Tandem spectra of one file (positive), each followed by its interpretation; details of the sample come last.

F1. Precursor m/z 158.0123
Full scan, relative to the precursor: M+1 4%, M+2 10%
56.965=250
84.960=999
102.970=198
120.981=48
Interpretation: Reads as calcium adduct ion (CaC4H8NO3+). Eluted at 10.4 min. CE 60.

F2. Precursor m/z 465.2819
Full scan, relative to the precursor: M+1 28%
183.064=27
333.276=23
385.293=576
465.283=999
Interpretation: Best ion formula, uncertain: C24H42NaO7+. This scan alone may not settle the call. Eluted at 10.4 min. CE 60.

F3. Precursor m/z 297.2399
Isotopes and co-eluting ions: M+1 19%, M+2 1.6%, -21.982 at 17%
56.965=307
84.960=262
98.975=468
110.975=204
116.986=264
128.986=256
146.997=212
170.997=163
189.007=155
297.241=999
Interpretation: No annotation. Eluted at 10.4 min. CE 60.

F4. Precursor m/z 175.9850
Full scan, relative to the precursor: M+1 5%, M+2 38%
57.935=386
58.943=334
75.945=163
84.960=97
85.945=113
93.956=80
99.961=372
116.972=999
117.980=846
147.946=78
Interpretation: Likely inorganic or metal-containing ion. Eluted at 10.4 min. CE 60.

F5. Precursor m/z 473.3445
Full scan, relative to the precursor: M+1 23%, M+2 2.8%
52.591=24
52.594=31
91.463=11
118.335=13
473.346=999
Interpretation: Best ion formula, uncertain: C24H50NaO7+. This ion alone may not settle the call. Eluted at 10.4 min. CE 60.

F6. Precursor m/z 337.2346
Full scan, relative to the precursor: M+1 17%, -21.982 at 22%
55.054=34 "C4H7+"
67.054=50 "C5H7+"
69.070=31 "C5H9+"
81.070=38 "C6H9+"
84.960=60
95.085=31 "C7H11+"
149.024=28
150.027=25
225.110=68 "C10H18NaO4+"
337.235=999 "C18H34NaO4+ (precursor)"
Interpretation: [M+Na]+ of C18H34O4, probably Dibutyl sebacate, CCCCOC(=O)CCCCCCCCC(=O)OCCCC. Likely class: Fatty Acyls. This ion alone may not settle the call. Eluted at 10.4 min. CE 60.

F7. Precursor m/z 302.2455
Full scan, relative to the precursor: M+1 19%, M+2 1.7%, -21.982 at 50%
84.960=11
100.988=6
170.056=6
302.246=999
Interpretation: The ion is C18H33NNaO+. This ion alone may not settle the call. Eluted at 10.5 min. CE 60.

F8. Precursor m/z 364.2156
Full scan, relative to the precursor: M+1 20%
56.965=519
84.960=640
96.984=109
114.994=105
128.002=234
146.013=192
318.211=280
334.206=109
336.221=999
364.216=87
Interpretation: Reads as calcium adduct ion (CaC16H37N2O2Cl+). Eluted at 10.5 min. CE 60.

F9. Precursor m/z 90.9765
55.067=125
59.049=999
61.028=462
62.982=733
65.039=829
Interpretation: Mass differences fit CO to 62.982. Eluted at 10.5 min. CE 60.

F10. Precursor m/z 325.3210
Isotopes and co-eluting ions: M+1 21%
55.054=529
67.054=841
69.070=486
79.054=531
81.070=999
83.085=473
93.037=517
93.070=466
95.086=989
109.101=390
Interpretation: Ranked ion formulas (unconfirmed): C20H41N2O+, score 0.69. Top candidate: [M+H]+ of C20H40N2O. Under C20H41N2O+: fragments: 109.101 C8H13+, 95.086 C7H11+, 93.070 C7H9+, 83.085 C6H11+, 81.070 C6H9+, 79.054 C6H7+, 69.070 C5H9+, 67.054 C5H7+, 55.054 C4H7+. Eluted at 10.5 min. CE 60.

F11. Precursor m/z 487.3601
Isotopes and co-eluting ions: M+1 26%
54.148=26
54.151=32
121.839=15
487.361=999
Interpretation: Best ion formula, uncertain: C25H52NaO7+. This ion alone may not settle the call. Eluted at 10.5 min. CE 60.

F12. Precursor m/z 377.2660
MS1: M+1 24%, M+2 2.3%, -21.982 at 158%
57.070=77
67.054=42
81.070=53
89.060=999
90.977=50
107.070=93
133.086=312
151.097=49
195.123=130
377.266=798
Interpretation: By mass alone: 133.086 C6H13O3+, 107.070 C4H11O3+, 89.060 C4H9O2+, 81.070 C6H9+, 57.070 C4H9+. Commonly read as 133.086 (polyethylene glycol unit), 89.060 (polyethylene glycol unit), though other structures fit. Eluted at 10.5 min. CE 60.

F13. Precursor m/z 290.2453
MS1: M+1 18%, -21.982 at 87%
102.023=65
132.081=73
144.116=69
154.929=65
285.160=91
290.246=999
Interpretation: The ion is C17H33NNaO+. This ion alone may not settle the call. Eluted at 10.5 min. CE 60.

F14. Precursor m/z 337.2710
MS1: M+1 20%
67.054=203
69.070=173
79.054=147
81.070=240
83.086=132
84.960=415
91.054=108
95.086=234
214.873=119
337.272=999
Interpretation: By mass alone: 95.086 C7H11+, 91.054 C7H7+, 83.086 C6H11+, 81.070 C6H9+, 79.054 C6H7+, 69.070 C5H9+, 67.054 C5H7+. Commonly read as 91.054 (benzyl or tropylium), though other structures fit. Eluted at 10.6 min. CE 60.

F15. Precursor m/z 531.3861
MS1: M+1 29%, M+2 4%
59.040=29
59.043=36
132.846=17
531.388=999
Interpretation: The ion is C27H56NaO8+. This ion alone may not settle the call. Eluted at 10.6 min. CE 60.

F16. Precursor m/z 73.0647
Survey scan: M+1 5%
53.039=20
55.054=409 "C4H7+ (H2O lost)"
58.041=62
73.065=999 "C4H9O+ (precursor)"
Interpretation: C4H9O+; most likely C4H8O as [M+H]+. No structure assigned. Likely class: Organooxygen compounds. Eluted at 10.6 min. CE 60.
Ranked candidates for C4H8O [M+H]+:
33% Butanone, CCC(C)=O
11% 2-methylpropanal, CC(C)C=O
56% none of these

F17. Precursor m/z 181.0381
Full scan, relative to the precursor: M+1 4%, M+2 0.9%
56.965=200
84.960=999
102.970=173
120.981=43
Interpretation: Likely inorganic or metal-containing ion. Eluted at 10.6 min. CE 60.

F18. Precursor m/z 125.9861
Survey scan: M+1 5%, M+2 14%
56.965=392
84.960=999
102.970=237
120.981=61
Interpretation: Reads as calcium adduct ion (CaC3H4NO2+). Eluted at 10.6 min. CE 60.

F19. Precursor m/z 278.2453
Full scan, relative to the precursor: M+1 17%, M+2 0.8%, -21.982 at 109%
67.054=300 "C5H7+"
79.055=318 "C6H7+"
81.070=312 "C6H9+"
177.186=246
278.246=999 "C16H33NNaO+ (precursor)"
Interpretation: Likely Palmitamide, CCCCCCCCCCCCCCCC(N)=O or a close isomer (C16H33NO, [M+Na]+). Likely class: Fatty Acyls. This ion alone may not settle the call. Eluted at 10.6 min. CE 60.

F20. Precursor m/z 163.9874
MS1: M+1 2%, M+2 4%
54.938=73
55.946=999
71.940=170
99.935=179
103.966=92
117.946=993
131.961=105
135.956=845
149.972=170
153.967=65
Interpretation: Likely inorganic or metal-containing ion. Eluted at 10.6 min. CE 60.

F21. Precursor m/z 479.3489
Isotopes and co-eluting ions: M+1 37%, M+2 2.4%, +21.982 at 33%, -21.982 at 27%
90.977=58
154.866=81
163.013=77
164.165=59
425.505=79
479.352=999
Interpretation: The ion is C30H48NaO3+. This ion alone may not settle the call. Eluted at 10.6 min. CE 60.

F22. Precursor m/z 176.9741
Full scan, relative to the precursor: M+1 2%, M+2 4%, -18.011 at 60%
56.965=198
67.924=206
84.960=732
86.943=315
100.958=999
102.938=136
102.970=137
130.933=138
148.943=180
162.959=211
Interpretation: Likely inorganic or metal-containing ion. Eluted at 10.7 min. CE 60.

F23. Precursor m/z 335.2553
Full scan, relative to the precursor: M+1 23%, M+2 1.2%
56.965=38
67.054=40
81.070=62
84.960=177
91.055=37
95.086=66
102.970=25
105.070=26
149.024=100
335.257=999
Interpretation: By mass alone: 105.070 C8H9+, 95.086 C7H11+, 91.055 C7H7+, 81.070 C6H9+, 67.054 C5H7+. Commonly read as 91.055 (benzyl or tropylium), though other structures fit. Eluted at 10.7 min. CE 60.

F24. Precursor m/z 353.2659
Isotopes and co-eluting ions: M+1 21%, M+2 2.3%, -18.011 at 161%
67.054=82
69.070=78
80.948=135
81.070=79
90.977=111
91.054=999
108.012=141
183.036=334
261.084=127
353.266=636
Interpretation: By mass alone: 91.054 C7H7+, 81.070 C6H9+, 69.070 C5H9+, 67.054 C5H7+. Commonly read as 91.054 (benzyl or tropylium), though other structures fit. Eluted at 10.7 min. CE 60.

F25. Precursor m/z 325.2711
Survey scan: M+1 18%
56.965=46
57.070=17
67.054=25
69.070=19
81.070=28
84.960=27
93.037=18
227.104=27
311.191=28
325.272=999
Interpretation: By mass alone: 81.070 C6H9+, 69.070 C5H9+, 67.054 C5H7+, 57.070 C4H9+. Eluted at 10.7 min. CE 60.

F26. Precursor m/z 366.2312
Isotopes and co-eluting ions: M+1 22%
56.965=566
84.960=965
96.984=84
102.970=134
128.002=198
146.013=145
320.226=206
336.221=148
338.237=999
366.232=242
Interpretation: Mass differences fit CO to 338.237, CH2O to 336.221, CH2O2 to 320.226. Eluted at 10.7 min. CE 60.

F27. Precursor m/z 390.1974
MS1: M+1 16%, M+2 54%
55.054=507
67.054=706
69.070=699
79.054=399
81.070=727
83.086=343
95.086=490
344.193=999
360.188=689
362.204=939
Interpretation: Ranked ion formulas (unconfirmed): C18H33ClN3O2S+, score 0.23. Mass differences fit CO to 362.204, CH2O to 360.188, CH2O2 to 344.193. By mass alone: 95.086 C7H11+, 83.086 C6H11+, 81.070 C6H9+, 79.054 C6H7+, 69.070 C5H9+, 67.054 C5H7+, 55.054 C4H7+. Eluted at 10.7 min. CE 60.

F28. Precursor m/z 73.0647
53.039=17
55.054=390 "C4H7+ (H2O lost)"
58.042=46
73.065=999 "C4H9O+ (precursor)"
Interpretation: C4H9O+; most likely C4H8O as [M+H]+. No structure assigned. Likely class: Organooxygen compounds. Eluted at 10.7 min. CE 60.
Ranked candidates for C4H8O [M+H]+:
33% Butanone, CCC(C)=O
11% 2-methylpropanal, CC(C)C=O
56% none of these

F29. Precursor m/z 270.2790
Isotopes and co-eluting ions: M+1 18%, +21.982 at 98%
55.054=24 "C4H7+"
57.070=145 "C4H9+"
69.070=39 "C5H9+"
71.049=17 "C4H7O+"
71.086=37 "C5H11+"
74.060=58 "C3H8NO+"
88.076=156 "C4H10NO+"
102.091=77 "C5H12NO+"
116.107=19 "C6H14NO+"
270.280=999 "C17H36NO+ (precursor)"
Interpretation: Tentatively Heptadecanamide, CCCCCCCCCCCCCCCCC(N)=O or a related isomer (C17H35NO, [M+H]+). Likely class: Fatty Acyls. Eluted at 10.8 min. CE 60.
Ranked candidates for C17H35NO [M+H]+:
58% Heptadecanamide, CCCCCCCCCCCCCCCCC(N)=O
42% none of these

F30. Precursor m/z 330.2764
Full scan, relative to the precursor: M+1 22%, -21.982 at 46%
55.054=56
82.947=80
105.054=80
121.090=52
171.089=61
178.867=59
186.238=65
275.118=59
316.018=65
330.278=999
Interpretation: The ion is C20H37NNaO+. This ion alone may not settle the call. Eluted at 10.8 min. CE 60.

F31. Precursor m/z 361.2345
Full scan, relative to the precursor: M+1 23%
81.031=482 "C3H6NaO+"
91.054=70 "C7H7+"
129.019=98 "C5H5O4+"
185.058=999
200.081=65
203.069=80 "C10H12NaO3+"
243.099=400
273.147=600 "C15H22NaO3+ (C5H12O lost)"
291.157=105 "C15H24NaO4+ (C5H10 lost)"
361.235=92 "C20H34NaO4+ (precursor)"
Interpretation: C20H34NaO4+; most likely C20H34O4 as [M+Na]+. No structure assigned. This ion alone may not settle the call. Eluted at 10.8 min. CE 60.

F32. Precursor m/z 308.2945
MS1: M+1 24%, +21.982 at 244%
55.054=630 "C4H7+"
67.054=918 "C5H7+"
69.070=894 "C5H9+"
79.054=364 "C6H7+"
81.070=999 "C6H9+"
83.086=519 "C6H11+"
93.070=284 "C7H9+"
95.086=838 "C7H11+"
97.101=282 "C7H13+"
109.101=391 "C8H13+"
Interpretation: A weak lead: FA 20:2 amide, C20H37NO, [M+H]+. Eluted at 10.8 min. CE 60.

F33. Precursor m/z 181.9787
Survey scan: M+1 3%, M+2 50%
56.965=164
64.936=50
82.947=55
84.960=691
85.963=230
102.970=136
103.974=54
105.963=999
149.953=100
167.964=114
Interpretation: Likely inorganic or metal-containing ion. Eluted at 10.8 min. CE 60.

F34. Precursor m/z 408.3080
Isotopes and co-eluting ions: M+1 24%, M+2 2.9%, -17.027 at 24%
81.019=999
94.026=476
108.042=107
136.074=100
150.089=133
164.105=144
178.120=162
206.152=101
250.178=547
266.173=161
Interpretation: Ranked ion formulas (unconfirmed): C22H43NNaO4+, score 0.44. Eluted at 10.8 min. CE 60.

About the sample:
Mass spectrometer: Thermo Q Exactive Orbitrap
Sample metadata: method: positive mode, data-dependent top5 MS2; run type: pooled QC; material: Plant; chromatography: Reversed phase; ACQUITY UPLC BEH C18 (100 x 2.1mm,1.7um)
Title: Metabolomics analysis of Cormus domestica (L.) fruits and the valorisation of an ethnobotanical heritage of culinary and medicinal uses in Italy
